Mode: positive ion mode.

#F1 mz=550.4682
533.4406:100[C30H61O7+] 550.4692:90[precursor] 133.0854:50 534.4445:32 177.1114:24 283.1765:16 535.4451:16 89.0575:10 339.3235:8 125.1292:7
ID: Tentatively CCCCCCCCC=CCCCCCCCCOCCOCCOCCOCCOCCOCCO or a related isomer (C30H60O7, [M+NH4]+). Retention time: 8.2 min.
Candidates for C30H60O7 [M+NH4]+, with the chance of each: 0.51 CCCCCCCCC=CCCCCCCCCOCCOCCOCCOCCOCCOCCO; 0.49 other

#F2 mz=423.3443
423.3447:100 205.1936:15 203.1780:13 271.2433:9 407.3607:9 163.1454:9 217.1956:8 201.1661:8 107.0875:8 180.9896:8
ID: Best ion formula, uncertain: C24H48NaO4+. Retention time: 8.3 min.

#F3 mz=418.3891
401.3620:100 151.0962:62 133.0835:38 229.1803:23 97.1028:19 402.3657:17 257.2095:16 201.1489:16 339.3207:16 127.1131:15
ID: Best ion formula, uncertain: C24H52NO4+. Retention time: 8.3 min.

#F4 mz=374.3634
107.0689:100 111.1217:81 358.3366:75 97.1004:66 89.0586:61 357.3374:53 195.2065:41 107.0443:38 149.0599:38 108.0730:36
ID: Best ion formula, uncertain: C22H48NO3+. Some main peaks are unassigned, so the spectrum may be mixed. Retention time: 8.3 min.

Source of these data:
Source: Homo sapiens
Instrument: maXis
Preparation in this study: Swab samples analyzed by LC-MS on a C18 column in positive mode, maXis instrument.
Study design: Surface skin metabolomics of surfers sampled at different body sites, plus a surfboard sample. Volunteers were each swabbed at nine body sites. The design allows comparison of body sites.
Method: C18 column, positive mode, maXis
Material: skin swab, nose
Title: Surferbiome London
Keywords: surferbiome, american gut
Accession: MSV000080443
